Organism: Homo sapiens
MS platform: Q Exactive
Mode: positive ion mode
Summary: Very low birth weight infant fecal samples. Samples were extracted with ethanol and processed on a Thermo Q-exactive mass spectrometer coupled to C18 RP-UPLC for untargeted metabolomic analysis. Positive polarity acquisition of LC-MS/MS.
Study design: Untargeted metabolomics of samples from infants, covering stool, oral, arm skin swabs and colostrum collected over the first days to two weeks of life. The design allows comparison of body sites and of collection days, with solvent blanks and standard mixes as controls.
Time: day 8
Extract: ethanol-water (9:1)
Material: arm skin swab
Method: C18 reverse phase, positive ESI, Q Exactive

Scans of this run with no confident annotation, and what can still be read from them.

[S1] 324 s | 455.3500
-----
• [55.0548, 684] <C4H7+>
• [57.0704, 739] <C4H9+>
• [71.0859, 568] <C5H11+>
• [81.0701, 798] <C6H9+>
• [83.0857, 656] <C6H11+>
• [95.0856, 941] <C7H11+>
• [97.1012, 999] <C7H13+>
• [107.0856, 498] <C8H11+>
• [109.1013, 509] <C8H13+>
• [125.0962, 809]
-----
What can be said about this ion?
Ion formula C30H47O3+; adduct and structure open. This scan alone may not settle the call. Estimated probability 0.97.

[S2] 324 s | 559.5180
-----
• [57.0704, 73] <C4H9+>
• [71.0859, 72] <C5H11+>
• [81.0701, 77] <C6H9+>
• [89.0599, 67]
• [95.0494, 38] <C6H7O+>
• [95.0856, 65] <C7H11+>
• [171.0287, 67]
• [233.1154, 68]
• [349.2712, 123]
• [559.5173, 999] <C34H68N2NaO2+ precursor>
-----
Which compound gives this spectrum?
Best ion formula, uncertain: C34H68N2NaO2+. This ion alone may not settle the call. Estimated probability 0.65.

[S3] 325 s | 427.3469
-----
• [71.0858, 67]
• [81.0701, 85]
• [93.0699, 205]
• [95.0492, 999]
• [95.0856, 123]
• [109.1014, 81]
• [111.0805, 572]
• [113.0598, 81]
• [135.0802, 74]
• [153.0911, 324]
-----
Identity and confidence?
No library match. No formula scored well. Fragments with one fitting formula: 109.1014 C8H13+, 95.0856 C7H11+, 93.0699 C7H9+, 81.0701 C6H9+, 71.0858 C5H11+.

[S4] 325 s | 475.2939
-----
• [57.0704, 222] <C4H9+>
• [251.0467, 771] <C12H12O4P+>
• [252.0500, 108]
• [307.1089, 679] <C16H20O4P+>
• [308.1117, 97]
• [309.2788, 71]
• [363.1723, 999] <C20H28O4P+>
• [364.1755, 207]
• [419.2352, 150] <C24H36O4P+ (C4H8 lost)>
• [420.2384, 49]
-----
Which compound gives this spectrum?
Tentatively bis(2,4-ditert-butylphenyl) hydrogen phosphate, CC(C)(C)c1ccc(OP(=O)(O)Oc2ccc(C(C)(C)C)cc2C(C)(C)C)c(C(C)(C)C)c1 (C28H43O4P, [M+H]+). Class: Organic phosphoric acids and derivatives. Estimated probability 0.56.
Ranked candidates for C28H43O4P [M+H]+: 56% bis(2,4-ditert-butylphenyl) hydrogen phosphate, CC(C)(C)c1ccc(OP(=O)(O)Oc2ccc(C(C)(C)C)cc2C(C)(C)C)c(C(C)(C)C)c1; 44% something else

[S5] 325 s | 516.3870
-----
• [57.0704, 302] <C4H9+>
• [71.0858, 270] <C5H11+>
• [81.0701, 361] <C6H9+>
• [95.0856, 393] <C7H11+>
• [99.0441, 999] <C5H7O2+>
• [109.1012, 235] <C8H13+>
• [165.0910, 270] <C10H13O2+>
• [183.1017, 304] <C10H15O3+>
• [207.1017, 517] <C12H15O3+>
• [363.1723, 279]
-----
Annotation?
C28H54NO7+; most likely C28H50O7 as [M+NH4]+. No structure assigned. Estimated probability 0.80.

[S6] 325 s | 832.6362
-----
• [57.0704, 169] <C4H9+>
• [59.0497, 136] <C3H7O+>
• [71.0859, 217] <C5H11+>
• [85.1013, 103] <C6H13+>
• [87.0442, 140] <C4H7O2+>
• [89.0598, 999] <C4H9O2+>
• [97.1014, 100] <C7H13+>
• [133.0859, 515] <C6H13O3+>
• [311.2938, 482] <C20H39O2+>
• [312.2972, 515]
-----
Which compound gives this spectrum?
C42H90NO14+; most likely C42H86O14 as [M+NH4]+. No structure assigned. Class: Organooxygen compounds. Estimated probability 0.81.
Ranked candidates for C42H86O14 [M+NH4]+: 46% CCCCCCCCCCCCCCCCOCCOCCOCCOCCOCCOCCOCCOCCOCCOCCOCCOCCOCCO; 54% something else

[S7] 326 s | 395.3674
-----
• [57.0704, 546] <C4H9+>
• [71.0859, 610] <C5H11+>
• [81.0701, 819] <C6H9+>
• [89.0599, 533]
• [95.0856, 436] <C7H11+>
• [133.1012, 402] <C10H13+>
• [145.1013, 757] <C11H13+>
• [147.1168, 424] <C11H15+>
• [159.1170, 639] <C12H15+>
• [395.3684, 999] <C29H47+ precursor>
-----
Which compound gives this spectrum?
C29H47+; most likely C29H50O2 as [M+H-2H2O]+. No structure assigned. Class: Steroids and steroid derivatives. Estimated probability 0.85.

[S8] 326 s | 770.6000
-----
• [57.0704, 335] <C4H9+>
• [71.0859, 315] <C5H11+>
• [85.1014, 167] <C6H13+>
• [87.0442, 185] <C4H7O2+>
• [89.0598, 999] <C4H9O2+>
• [95.0856, 166] <C7H11+>
• [133.0861, 635] <C6H13O3+>
• [183.1379, 254] <C11H19O2+>
• [227.1642, 183] <C13H23O3+>
• [365.3411, 480] <C24H45O2+>
-----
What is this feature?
C40H84NO12+; most likely C40H80O12 as [M+NH4]+. No structure assigned. This scan alone may not settle the call. Estimated probability 0.86.
Ranked candidates for C40H80O12 [M+NH4]+: 16% CCCCCCCCC=CCCCCCCCCOCCOCCOCCOCCOCCOCCOCCOCCOCCOCCOCCO (in silico); 84% something else

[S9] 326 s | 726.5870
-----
• [57.0704, 242] <C4H9+>
• [71.0859, 220] <C5H11+>
• [81.0702, 120] <C6H9+>
• [85.1013, 165] <C6H13+>
• [89.0598, 592]
• [133.0860, 415]
• [152.0068, 999]
• [211.0439, 907] <C6H11O8+>
• [227.1655, 125] <C13H23O3+>
• [365.3426, 221] <C24H45O2+>
-----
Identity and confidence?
Best ion formula, uncertain: C42H80NO8+. Estimated probability 0.60.

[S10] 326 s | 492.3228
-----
• [57.0705, 135] <C4H9+>
• [251.0468, 454] <C12H12O4P+>
• [252.0504, 51]
• [307.1089, 608] <C16H20O4P+>
• [308.1121, 92]
• [363.1723, 999] <C20H28O4P+>
• [364.1758, 217]
• [419.2348, 429] <C24H36O4P+ (C4H11N lost)>
• [420.2385, 106]
• [475.2975, 144] <C28H44O4P+ (NH3 lost)>
-----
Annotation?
Tentatively bis(2,4-ditert-butylphenyl) hydrogen phosphate, CC(C)(C)c1ccc(OP(=O)(O)Oc2ccc(C(C)(C)C)cc2C(C)(C)C)c(C(C)(C)C)c1 (C28H43O4P, [M+NH4]+). Class: Organic phosphoric acids and derivatives. Estimated probability 0.63.
Ranked candidates for C28H43O4P [M+NH4]+: 63% bis(2,4-ditert-butylphenyl) hydrogen phosphate, CC(C)(C)c1ccc(OP(=O)(O)Oc2ccc(C(C)(C)C)cc2C(C)(C)C)c(C(C)(C)C)c1; 4% bis(2,6-ditert-butylphenyl) hydrogen phosphate, CC(C)(C)c1cccc(C(C)(C)C)c1OP(=O)(O)Oc1c(C(C)(C)C)cccc1C(C)(C)C; 3% bis(3,5-ditert-butylphenyl) hydrogen phosphate, CC(C)(C)c1cc(OP(=O)(O)Oc2cc(C(C)(C)C)cc(C(C)(C)C)c2)cc(C(C)(C)C)c1; 30% something else

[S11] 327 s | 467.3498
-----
• [57.0704, 206] <C4H9+>
• [71.0858, 245] <C5H11+>
• [73.0286, 134] <C3H5O2+>
• [81.0701, 175] <C6H9+>
• [85.1013, 126] <C6H13+>
• [89.0599, 273]
• [95.0856, 231] <C7H11+>
• [109.1014, 162] <C8H13+>
• [133.0862, 160]
• [467.3493, 999] <C29H48NaO3+ precursor>
-----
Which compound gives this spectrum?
Best ion formula, uncertain: C29H48NaO3+. This ion alone may not settle the call. Estimated probability 0.80.

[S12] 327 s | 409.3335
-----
• [57.0704, 353] <C4H9+>
• [71.0859, 137] <C5H11+>
• [81.0701, 197] <C6H9+>
• [89.0597, 240]
• [93.0699, 246] <C7H9+>
• [95.0492, 633] <C6H7O+>
• [109.1013, 152] <C8H13+>
• [111.0805, 999] <C7H11O+>
• [135.0805, 478] <C9H11O+>
• [153.0910, 866] <C9H13O2+>
-----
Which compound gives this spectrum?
C25H45O4+; most likely C25H44O4 as [M+H]+. No structure assigned. Estimated probability 0.75.

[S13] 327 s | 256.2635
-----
• [55.0548, 69] <C4H7+>
• [57.0703, 57] <C4H9+>
• [69.0704, 98] <C5H9+>
• [70.0655, 91] <C4H8N+>
• [83.0857, 70] <C6H11+>
• [84.0809, 108] <C5H10N+>
• [89.0599, 86]
• [133.0858, 82]
• [239.1488, 78]
• [256.2635, 999] <C16H34NO+ precursor>
-----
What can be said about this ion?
Best ion formula, uncertain: C16H34NO+. Estimated probability 0.79.

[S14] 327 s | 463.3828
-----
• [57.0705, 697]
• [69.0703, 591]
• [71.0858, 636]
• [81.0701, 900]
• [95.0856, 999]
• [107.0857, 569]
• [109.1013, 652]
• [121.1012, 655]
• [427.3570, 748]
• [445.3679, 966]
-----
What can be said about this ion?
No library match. No formula scored well. Fragments with one fitting formula: 109.1013 C8H13+, 107.0857 C8H11+, 95.0856 C7H11+, 81.0701 C6H9+, 71.0858 C5H11+, 69.0703 C5H9+, 57.0705 C4H9+.

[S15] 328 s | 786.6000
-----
• [57.0704, 67] <C4H9+>
• [71.0860, 58] <C5H11+>
• [87.0443, 55] <C4H7O2+>
• [89.0598, 327]
• [95.0855, 50] <C7H11+>
• [133.0860, 180]
• [177.1123, 46]
• [311.2939, 999] <C20H39O2+>
• [312.2972, 215]
-----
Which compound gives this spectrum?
Best ion formula, uncertain: C44H85NO8P+. This scan alone may not settle the call. Estimated probability 0.76.

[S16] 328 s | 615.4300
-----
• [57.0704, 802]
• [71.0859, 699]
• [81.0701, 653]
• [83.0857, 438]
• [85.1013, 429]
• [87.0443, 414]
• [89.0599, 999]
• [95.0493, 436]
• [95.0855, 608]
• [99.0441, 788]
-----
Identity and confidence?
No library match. No formula scored well. Fragments with one fitting formula: 95.0855 C7H11+, 89.0599 C4H9O2+, 87.0443 C4H7O2+, 85.1013 C6H13+, 83.0857 C6H11+, 81.0701 C6H9+, 71.0859 C5H11+, 57.0704 C4H9+. Commonly read as 89.0599 (polyethylene glycol unit), though other structures fit.

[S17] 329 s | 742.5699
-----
• [57.0705, 41] <C4H9+>
• [81.0702, 46] <C6H9+>
• [87.0443, 48] <C4H7O2+>
• [89.0599, 302] <C4H9O2+>
• [95.0856, 47] <C7H11+>
• [133.0860, 154] <C6H13O3+>
• [177.1126, 41] <C8H17O4+>
• [311.2939, 999] <C20H39O2+>
• [312.2971, 177]
-----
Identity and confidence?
[M+NH4]+ of C38H76O12; a weak lead is CCCCCCCCCCCCCCCCCC(=O)OCCOCCOCCOCCOCCOCCOCCOCCOCCOCCO or something close to it. Class: Fatty Acyls. Estimated probability 0.66.
Ranked candidates for C38H76O12 [M+NH4]+: 66% CCCCCCCCCCCCCCCCCC(=O)OCCOCCOCCOCCOCCOCCOCCOCCOCCOCCO; 34% something else

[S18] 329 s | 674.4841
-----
• [83.0857, 566] <C6H11+>
• [97.1013, 386] <C7H13+>
• [111.0806, 291] <C7H11O+>
• [125.0963, 508]
• [175.0967, 445] <C8H15O4+>
• [189.1123, 411] <C9H17O4+>
• [213.1122, 901] <C11H17O4+>
• [227.1281, 999] <C12H19O4+>
• [383.2071, 604]
• [401.2173, 522] <C20H33O8+>
-----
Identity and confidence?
Best ion formula, uncertain: C36H68NO10+.

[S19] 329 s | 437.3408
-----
• [57.0704, 416] <C4H9+>
• [71.0860, 435] <C5H11+>
• [85.1014, 283] <C6H13+>
• [89.0599, 999]
• [133.0859, 500]
• [239.1499, 284]
• [339.2684, 344] <C24H35O+ (C6H10O lost)>
• [340.2760, 817] <C24H36O+•>
• [401.3408, 299]
• [437.3421, 846] <C30H45O2+ precursor>
-----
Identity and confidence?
Best ion formula, uncertain: C30H45O2+. This ion alone may not settle the call. Estimated probability 0.79.

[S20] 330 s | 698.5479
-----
• [57.0705, 47] <C4H9+>
• [71.0860, 47] <C5H11+>
• [89.0598, 254] <C4H9O2+>
• [95.0855, 53] <C7H11+>
• [133.0859, 147] <C6H13O3+>
• [177.1124, 48] <C8H17O4+>
• [311.2939, 999] <C20H39O2+>
• [312.2973, 208]
-----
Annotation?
[M+NH4]+ of C36H72O11; a weak lead is CCCCCCCCCCCCCCCCCC(=O)OCCOCCOCCOCCOCCOCCOCCOCCOCCO or something close to it. Estimated probability 0.62.
Ranked candidates for C36H72O11 [M+NH4]+: 62% CCCCCCCCCCCCCCCCCC(=O)OCCOCCOCCOCCOCCOCCOCCOCCOCCO; 38% something else

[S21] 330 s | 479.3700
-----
• [57.0691, 78] <C4H9+>
• [57.0723, 40]
• [71.0844, 103] <C5H11+>
• [85.0998, 105]
• [89.0583, 352]
• [133.0860, 176]
• [223.1308, 999] <C11H20NaO3+>
• [224.1339, 113]
• [239.1492, 77]
• [463.3998, 71]
-----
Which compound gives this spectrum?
C27H52NaO5+; most likely C27H52O5 as [M+Na]+. No structure assigned. This scan alone may not settle the call. Estimated probability 0.72.

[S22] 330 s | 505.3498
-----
• [57.0704, 19] <C4H9+>
• [71.0858, 16] <C5H11+>
• [89.0597, 17]
• [95.0858, 13] <C7H11+>
• [157.1227, 24] <C9H17O2+>
• [199.1329, 134] <C11H19O3+>
• [200.1363, 21]
• [249.1092, 33] <C12H18NaO4+>
• [465.3356, 25]
• [505.3499, 999] <C28H50NaO6+ precursor>
-----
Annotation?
C28H50NaO6+; most likely C28H50O6 as [M+Na]+. No structure assigned. This ion alone may not settle the call. Estimated probability 0.84.

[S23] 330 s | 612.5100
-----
• [57.0704, 461] <C4H9+>
• [71.0858, 365] <C5H11+>
• [81.0702, 384] <C6H9+>
• [85.1013, 273] <C6H13+>
• [89.0598, 999]
• [95.0857, 351] <C7H11+>
• [133.0860, 547]
• [311.2942, 598] <C20H39O2+>
• [312.2970, 764]
• [425.3411, 977]
-----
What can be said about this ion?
C32H70NO9+; most likely C32H66O9 as [M+NH4]+. No structure assigned. Estimated probability 0.77.
Ranked candidates for C32H66O9 [M+NH4]+: 47% CCCCCCCCCCCCCCCCOCCOCCOCCOCCOCCOCCOCCOCCO; 53% something else

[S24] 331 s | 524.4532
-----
• [57.0704, 232] <C4H9+>
• [71.0859, 259] <C5H11+>
• [83.0857, 55] <C6H11+>
• [85.1013, 195] <C6H13+>
• [89.0598, 999]
• [97.1013, 67] <C7H13+>
• [133.0859, 498]
• [177.1122, 152]
• [283.1746, 101] <C12H27O7+>
• [507.4261, 99] <C28H59O7+ (NH3 lost)>
-----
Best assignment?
[M+NH4]+ of C28H58O7; a weak lead is CCCCCCCCCCCCCCCCOCCOCCOCCOCCOCCOCCO or something close to it. Class: Organooxygen compounds. Estimated probability 0.65.
Ranked candidates for C28H58O7 [M+NH4]+: 65% CCCCCCCCCCCCCCCCOCCOCCOCCOCCOCCOCCO; 35% something else

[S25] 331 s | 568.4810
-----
• [57.0340, 212] <C3H5O+>
• [57.0704, 323] <C4H9+>
• [59.0496, 261] <C3H7O+>
• [71.0859, 311] <C5H11+>
• [81.0700, 166] <C6H9+>
• [85.1012, 207] <C6H13+>
• [89.0598, 999]
• [133.0859, 459]
• [177.1126, 145]
• [312.2970, 244]
-----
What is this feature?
[M+NH4]+ of C30H62O8; a weak lead is CCCCCCCCCCCCCCCCOCCOCCOCCOCCOCCOCCOCCO or something close to it. Class: Organooxygen compounds. Estimated probability 0.58.
Ranked candidates for C30H62O8 [M+NH4]+: 58% CCCCCCCCCCCCCCCCOCCOCCOCCOCCOCCOCCOCCO; 42% something else

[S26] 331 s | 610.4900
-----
• [57.0705, 77] <C4H9+>
• [71.0858, 55] <C5H11+>
• [81.0701, 63] <C6H9+>
• [87.0443, 47] <C4H7O2+>
• [89.0599, 195]
• [95.0856, 51] <C7H11+>
• [129.0910, 44] <C7H13O2+>
• [133.0860, 116]
• [311.2939, 999] <C20H39O2+>
• [312.2974, 191]
-----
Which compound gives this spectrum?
[M+NH4]+ of C32H64O9; a weak lead is CCCCCCCCCCCCCCCCCC(=O)OCCOCCOCCOCCOCCOCCOCCO or something close to it. Estimated probability 0.66.
Ranked candidates for C32H64O9 [M+NH4]+: 66% CCCCCCCCCCCCCCCCCC(=O)OCCOCCOCCOCCOCCOCCOCCO; 34% something else

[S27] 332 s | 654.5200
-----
• [87.0442, 45] <C4H7O2+>
• [89.0598, 143]
• [133.0859, 97]
• [311.2939, 999] <C20H39O2+>
• [312.2971, 176]
-----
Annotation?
[M+NH4]+ of C34H68O10; probably CCCCCCCCCCCCCCCCCC(=O)OCCOCCOCCOCCOCCOCCOCCOCCO or a near isomer. Class: Fatty Acyls. Estimated probability 0.72.
Ranked candidates for C34H68O10 [M+NH4]+: 72% CCCCCCCCCCCCCCCCCC(=O)OCCOCCOCCOCCOCCOCCOCCOCCO; 28% something else

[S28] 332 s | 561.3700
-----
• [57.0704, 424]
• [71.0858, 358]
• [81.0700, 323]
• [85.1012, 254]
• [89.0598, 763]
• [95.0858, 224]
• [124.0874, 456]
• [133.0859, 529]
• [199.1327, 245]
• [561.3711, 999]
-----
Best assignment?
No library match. No formula scored well. Fragments with one fitting formula: 95.0858 C7H11+, 89.0598 C4H9O2+, 85.1012 C6H13+, 81.0700 C6H9+, 71.0858 C5H11+, 57.0704 C4H9+. Commonly read as 89.0598 (polyethylene glycol unit), though other structures fit.

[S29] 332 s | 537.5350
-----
• [59.0609, 64] <C2H7N2+>
• [101.0710, 239] <C4H9N2O+>
• [281.2947, 334] <C18H37N2+>
• [282.2782, 999] <C18H36NO+>
• [283.2820, 176]
• [299.3051, 239] <C18H39N2O+>
• [300.3083, 47]
• [437.3418, 67]
• [537.5347, 58] <C34H69N2O2+ precursor>
-----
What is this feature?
[M+H]+ of C34H68N2O2; a weak lead is N-[2-(hexadecanoylamino)ethyl]hexadecanamide, CCCCCCCCCCCCCCCC(=O)NCCNC(=O)CCCCCCCCCCCCCCC or something close to it. Class: Fatty Acyls. Estimated probability 0.66.
Ranked candidates for C34H68N2O2 [M+H]+: 66% N-[2-(hexadecanoylamino)ethyl]hexadecanamide, CCCCCCCCCCCCCCCC(=O)NCCNC(=O)CCCCCCCCCCCCCCC; 34% something else

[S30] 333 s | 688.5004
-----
• [59.0496, 164] <C3H7O+>
• [83.0857, 168] <C6H11+>
• [97.1013, 435] <C7H13+>
• [107.0857, 144] <C8H11+>
• [125.0962, 539]
• [189.1122, 500] <C9H17O4+>
• [227.1280, 999] <C12H19O4+>
• [397.2224, 392]
• [415.2334, 286] <C21H35O8+>
• [483.3682, 252] <C28H51O6+>
-----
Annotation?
Best ion formula, uncertain: C37H70NO10+.

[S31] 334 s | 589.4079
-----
• [57.0703, 203] <C4H9+>
• [71.0859, 353] <C5H11+>
• [81.0700, 134] <C6H9+>
• [85.1014, 242] <C6H13+>
• [87.0442, 140] <C4H7O2+>
• [89.0597, 477]
• [99.0441, 209] <C5H7O2+>
• [133.0859, 240]
• [333.1673, 579] <C17H26NaO5+>
• [589.4074, 999] <C33H58NaO7+ precursor>
-----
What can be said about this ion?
Best ion formula, uncertain: C33H58NaO7+. Estimated probability 0.81.

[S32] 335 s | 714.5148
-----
• [71.0859, 277] <C5H11+>
• [81.0701, 275] <C6H9+>
• [89.0599, 363]
• [95.0857, 336] <C7H11+>
• [97.1013, 405] <C7H13+>
• [125.0961, 582]
• [133.0859, 304]
• [189.1121, 398] <C9H17O4+>
• [227.1280, 999] <C12H19O4+>
• [509.3846, 287] <C30H53O6+>
-----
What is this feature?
Best ion formula, uncertain: C39H72NO10+.

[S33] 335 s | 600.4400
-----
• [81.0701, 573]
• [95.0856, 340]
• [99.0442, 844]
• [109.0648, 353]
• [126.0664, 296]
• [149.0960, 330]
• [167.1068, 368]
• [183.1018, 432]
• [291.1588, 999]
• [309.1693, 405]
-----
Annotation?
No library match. No formula scored well. Fragments with one fitting formula: 95.0856 C7H11+, 81.0701 C6H9+.

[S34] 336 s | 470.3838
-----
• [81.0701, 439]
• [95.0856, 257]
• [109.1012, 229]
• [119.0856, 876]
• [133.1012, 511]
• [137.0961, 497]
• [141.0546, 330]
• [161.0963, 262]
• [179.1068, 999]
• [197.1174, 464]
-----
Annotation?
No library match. Tentative formulas, best first: C27H52NO5+ (97% of fragment height). Assuming C27H52NO5+: assigned ions: 197.1174 C11H17O3+, 179.1068 C11H15O2+, 161.0963 C11H13O+, 141.0546 C7H9O3+, 137.0961 C9H13O+, 133.1012 C10H13+, 119.0856 C9H11+, 109.1012 C8H13+, 95.0856 C7H11+, 81.0701 C6H9+.
